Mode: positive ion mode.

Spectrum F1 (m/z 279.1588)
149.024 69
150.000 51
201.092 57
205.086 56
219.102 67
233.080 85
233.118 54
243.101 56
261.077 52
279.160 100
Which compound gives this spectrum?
Ion formula C16H23O4+; adduct and structure open. A better scan would help confirm this. Retention 0.3 min.

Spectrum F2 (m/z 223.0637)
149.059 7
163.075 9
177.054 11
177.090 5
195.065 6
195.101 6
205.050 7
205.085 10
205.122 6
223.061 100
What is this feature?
Reads as calcium adduct ion (CaC10H15O3+). Retention 0.3 min.

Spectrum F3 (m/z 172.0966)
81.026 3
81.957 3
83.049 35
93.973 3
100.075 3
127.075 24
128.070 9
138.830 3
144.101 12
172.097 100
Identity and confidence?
Ion C8H14NO3+, likely [M+H]+ of C8H13NO3; structure open. Retention 0.4 min.
Annotated peaks: 83.049 C5H7O+ loss of C3H7NO2 | 100.075 C5H10NO+ loss of C3H4O2 | 127.075 C7H11O2+ loss of CH3NO | 128.070 C6H10NO2+ loss of C2H4O | 144.101 C7H14NO2+ loss of CO | 172.097 C8H14NO3+ (precursor)
Ranked candidates for C8H13NO3 [M+H]+: 1,4-dioxa-8-azaspiro[4.5]decane-8-carbaldehyde, O=CN1CCC2(CC1)OCCO2: 0.35 | 1,4-dioxa-9-azaspiro[4.5]decane-9-carbaldehyde, O=CN1CCCC2(C1)OCCO2: 0.07 | not listed: 0.58

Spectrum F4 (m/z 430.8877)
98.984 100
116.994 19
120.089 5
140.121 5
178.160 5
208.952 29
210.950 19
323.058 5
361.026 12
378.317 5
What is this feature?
Likely inorganic or metal-containing ion. Retention 0.4 min.

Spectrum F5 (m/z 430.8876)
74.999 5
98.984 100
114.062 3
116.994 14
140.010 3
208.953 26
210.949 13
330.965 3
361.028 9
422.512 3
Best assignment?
Likely inorganic or metal-containing ion. Retention 0.4 min.

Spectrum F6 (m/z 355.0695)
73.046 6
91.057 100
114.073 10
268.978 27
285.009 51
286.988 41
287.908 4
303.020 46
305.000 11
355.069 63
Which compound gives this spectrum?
Likely inorganic or metal-containing ion. A better scan would help confirm this. Retention 0.4 min.

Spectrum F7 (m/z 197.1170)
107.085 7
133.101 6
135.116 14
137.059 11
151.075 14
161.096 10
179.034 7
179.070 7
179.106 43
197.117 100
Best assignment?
[M+H]+ of C11H16O3; a weak lead is Loliolide, CC1(C)CC(O)CC2(C)OC(=O)C=C12 or something close to it. Retention 0.4 min.
Annotated peaks: 107.085 C8H11+ loss of C3H6O3 | 133.101 C10H13+ loss of CH2O2 + H2O | 135.116 C10H15+ loss of CH2O3 | 137.059 C8H9O2+ loss of C3H8O | 151.075 C9H11O2+ loss of C2H6O | 161.096 C11H13O+ loss of 2 H2O | 179.106 C11H15O2+ loss of H2O | 197.117 C11H17O3+ (precursor)
Ranked candidates for C11H16O3 [M+H]+: Loliolide, CC1(C)CC(O)CC2(C)OC(=O)C=C12: 0.46 | not listed: 0.54

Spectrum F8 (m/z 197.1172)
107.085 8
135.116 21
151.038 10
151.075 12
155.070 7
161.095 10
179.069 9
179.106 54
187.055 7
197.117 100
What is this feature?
[M+H]+ of C11H16O3; probably Loliolide, CC1(C)CC(O)CC2(C)OC(=O)C=C12 or a near isomer. Class: Benzofurans. Retention 0.4 min.
Annotated peaks: 107.085 C8H11+ loss of C3H6O3 | 135.116 C10H15+ loss of CH2O3 | 151.075 C9H11O2+ loss of C2H6O | 155.070 C8H11O3+ loss of C3H6 | 161.095 C11H13O+ loss of 2 H2O | 179.106 C11H15O2+ loss of H2O | 197.117 C11H17O3+ (precursor)
Ranked candidates for C11H16O3 [M+H]+: Loliolide, CC1(C)CC(O)CC2(C)OC(=O)C=C12: 0.41 | not listed: 0.59

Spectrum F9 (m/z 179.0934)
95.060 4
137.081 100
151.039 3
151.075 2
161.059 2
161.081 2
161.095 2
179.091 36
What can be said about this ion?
Precursor loses C2H2O to 137.081. Small ions: 137.081 C6H9N4+. No confident formula. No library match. Retention 0.5 min.

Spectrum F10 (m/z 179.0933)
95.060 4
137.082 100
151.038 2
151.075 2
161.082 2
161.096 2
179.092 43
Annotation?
Ion C8H11N4O+, likely [M+H]+ of C8H10N4O; structure open. Retention 0.5 min.
Annotated peaks: 95.060 C5H7N2+ loss of C3H4N2O | 137.082 C6H9N4+ loss of C2H2O | 179.092 C8H11N4O+ (precursor)

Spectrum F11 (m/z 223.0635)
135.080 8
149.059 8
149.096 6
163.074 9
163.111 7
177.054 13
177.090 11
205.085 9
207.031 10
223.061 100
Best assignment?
Small ions: 135.080 C9H11O+. No confident formula. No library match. Retention 0.5 min.

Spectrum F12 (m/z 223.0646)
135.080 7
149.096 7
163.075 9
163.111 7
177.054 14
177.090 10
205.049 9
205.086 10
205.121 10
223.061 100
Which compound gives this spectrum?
Small ions: 149.096 C10H13O+, 135.080 C9H11O+. No confident formula. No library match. Retention 0.5 min.

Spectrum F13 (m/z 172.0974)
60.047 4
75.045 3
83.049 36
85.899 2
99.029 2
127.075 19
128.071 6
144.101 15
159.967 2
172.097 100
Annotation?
Ion C8H14NO3+, likely [M+H]+ of C8H13NO3; structure open. Retention 0.6 min.
Annotated peaks: 83.049 C5H7O+ loss of C3H7NO2 | 127.075 C7H11O2+ loss of CH3NO | 128.071 C6H10NO2+ loss of C2H4O | 144.101 C7H14NO2+ loss of CO | 172.097 C8H14NO3+ (precursor)
Ranked candidates for C8H13NO3 [M+H]+: 1,4-dioxa-8-azaspiro[4.5]decane-8-carbaldehyde, O=CN1CCC2(CC1)OCCO2: 0.35 | 1,4-dioxa-9-azaspiro[4.5]decane-9-carbaldehyde, O=CN1CCCC2(C1)OCCO2: 0.07 | not listed: 0.58

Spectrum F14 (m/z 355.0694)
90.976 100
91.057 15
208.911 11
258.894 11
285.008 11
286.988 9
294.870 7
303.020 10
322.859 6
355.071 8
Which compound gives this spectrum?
Likely inorganic or metal-containing ion. Retention 0.6 min.

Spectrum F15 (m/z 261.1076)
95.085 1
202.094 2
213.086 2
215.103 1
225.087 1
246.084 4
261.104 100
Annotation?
Precursor loses CH2O2 to 215.103. Small ions: 95.085 C7H11+. No confident formula. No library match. Retention 0.6 min.

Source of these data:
Source given for the study: environmental samples
Mass spectrometer: LTQ Orbitrap Elite
Study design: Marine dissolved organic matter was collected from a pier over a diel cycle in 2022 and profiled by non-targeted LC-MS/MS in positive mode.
Sample metadata: method: positive mode DDA LC-MS/MS, LTQ Orbitrap Elite; setting: coastal pier, diel sampling; extract: PPL solid-phase extraction; material: seawater dissolved organic matter
Dataset: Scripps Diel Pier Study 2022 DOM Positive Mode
